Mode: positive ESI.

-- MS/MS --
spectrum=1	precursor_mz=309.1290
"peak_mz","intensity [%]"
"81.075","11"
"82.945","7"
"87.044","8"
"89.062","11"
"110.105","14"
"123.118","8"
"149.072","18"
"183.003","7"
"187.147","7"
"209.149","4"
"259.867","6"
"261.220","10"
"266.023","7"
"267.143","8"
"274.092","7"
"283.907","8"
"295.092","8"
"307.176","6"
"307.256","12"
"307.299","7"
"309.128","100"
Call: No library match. No formula scored well. Precursor loses H2O + NH3 to 274.092. By mass alone: 123.118 C9H15+, 87.044 C4H7O2+. Retention time: 11.6 min.

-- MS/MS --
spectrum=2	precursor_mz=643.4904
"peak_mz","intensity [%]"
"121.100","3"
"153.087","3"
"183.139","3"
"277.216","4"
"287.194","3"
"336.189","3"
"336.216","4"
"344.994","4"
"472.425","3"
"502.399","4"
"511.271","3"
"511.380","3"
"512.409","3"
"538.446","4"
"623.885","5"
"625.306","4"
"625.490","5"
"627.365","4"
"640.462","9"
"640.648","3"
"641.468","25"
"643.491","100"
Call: Ion formula probably C38H68NaO6+. A better scan would help confirm this. Retention time: 11.7 min.

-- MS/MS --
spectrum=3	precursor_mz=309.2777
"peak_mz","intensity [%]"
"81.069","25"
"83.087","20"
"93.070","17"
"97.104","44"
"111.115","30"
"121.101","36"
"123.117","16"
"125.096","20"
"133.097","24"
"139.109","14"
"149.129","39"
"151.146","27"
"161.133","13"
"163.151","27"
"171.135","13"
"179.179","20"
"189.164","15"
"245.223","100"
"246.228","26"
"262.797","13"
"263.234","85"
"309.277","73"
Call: Probably FA 18:2 ethyl ester, C20H36O2, as [M+H]+. Much of the strong signal is not assigned to this ion. Retention time: 11.7 min.

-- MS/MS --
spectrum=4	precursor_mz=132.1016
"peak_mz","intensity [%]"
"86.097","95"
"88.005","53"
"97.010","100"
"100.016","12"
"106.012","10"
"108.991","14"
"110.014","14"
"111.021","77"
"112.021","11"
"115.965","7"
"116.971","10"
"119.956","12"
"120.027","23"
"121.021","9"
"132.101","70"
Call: Composition C6H14NO2+; not identified further. Much of the strong signal is not assigned to this ion. Retention time: 11.7 min.

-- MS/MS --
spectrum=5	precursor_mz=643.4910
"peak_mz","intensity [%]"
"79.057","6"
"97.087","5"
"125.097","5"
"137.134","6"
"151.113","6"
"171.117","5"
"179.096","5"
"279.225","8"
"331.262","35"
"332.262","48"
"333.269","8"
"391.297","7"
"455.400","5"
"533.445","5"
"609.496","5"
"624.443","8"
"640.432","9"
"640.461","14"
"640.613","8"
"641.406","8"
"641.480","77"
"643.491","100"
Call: Ion formula probably C38H68NaO6+. A better scan would help confirm this. Retention time: 11.7 min.

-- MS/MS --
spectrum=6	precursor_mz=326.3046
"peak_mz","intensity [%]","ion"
"81.072","21",""
"83.087","17",""
"85.102","12","C6H13+"
"95.085","22","C7H11+"
"107.086","11","C8H11+"
"109.101","9","C8H13+"
"119.087","10",""
"121.103","18",""
"123.116","12","C9H15+"
"129.090","10","C7H13O2+"
"149.131","19","C11H17+"
"153.163","9","C11H21+"
"175.149","16","C13H19+"
"179.141","15","C12H19O+"
"179.177","12",""
"199.160","9",""
"213.189","12",""
"245.227","61","C18H29+"
"263.236","100","C18H31O+"
"264.240","28",""
"309.279","30","C20H37O2+"
"310.284","10",""
Call: Ion C20H40NO2+, likely [M+NH4]+ of C20H36O2; structure open. Likely class: Fatty Acyls. (p = 0.75). Retention time: 11.7 min.

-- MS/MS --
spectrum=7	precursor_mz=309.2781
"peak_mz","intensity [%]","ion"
"81.070","34","C6H9+"
"83.086","32","C6H11+"
"91.054","24","C7H7+"
"93.070","32","C7H9+"
"97.101","37","C7H13+"
"107.085","15","C8H11+"
"109.103","27",""
"119.084","15","C9H11+"
"123.118","37","C9H15+"
"125.096","13","C8H13O+"
"129.092","16","C7H13O2+"
"133.101","37","C10H13+"
"137.095","17","C9H13O+"
"149.131","25",""
"175.136","19",""
"186.082","12",""
"193.159","14","C13H21O+"
"245.225","100","C18H29+"
"246.227","17",""
"263.239","50",""
"264.236","19",""
"309.278","67","C20H37O2+ precursor"
Call: Tentatively the lipid FA 18:2 ethyl ester (C20H36O2, [M+H]+). (p = 0.52). Retention time: 11.7 min.

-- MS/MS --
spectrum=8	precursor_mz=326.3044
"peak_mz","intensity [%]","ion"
"81.069","21","C6H9+"
"95.083","24",""
"97.105","12",""
"109.102","13","C8H13+"
"111.113","12",""
"123.116","36","C9H15+"
"133.100","19","C10H13+"
"137.096","15","C9H13O+"
"139.114","15",""
"147.116","18","C11H15+"
"151.149","40",""
"181.158","18","C12H21O+"
"189.162","12",""
"199.172","14",""
"221.228","17","C16H29+"
"245.224","86","C18H29+"
"261.891","21",""
"263.234","100",""
"264.242","33",""
"284.307","12",""
"309.278","32","C20H37O2+"
"326.304","15","C20H40NO2+ precursor"
Call: Composition C20H40NO2+; not identified further. Likely class: Fatty Acyls. (p = 1.00). Retention time: 11.7 min.

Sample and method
Species: Mus musculus
MS platform: maXis
Study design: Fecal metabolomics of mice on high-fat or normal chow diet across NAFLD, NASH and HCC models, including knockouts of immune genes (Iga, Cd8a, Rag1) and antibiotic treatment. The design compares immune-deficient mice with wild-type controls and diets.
Antibiotics: none
Health: NASH, obesity
Extract: ethanol-water (9:1)
Strain: C57Bl/6
Treatment: high-fat diet
Genotype: wild type
Method: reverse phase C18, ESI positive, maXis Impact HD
Material: feces
Time: 6 months
Title: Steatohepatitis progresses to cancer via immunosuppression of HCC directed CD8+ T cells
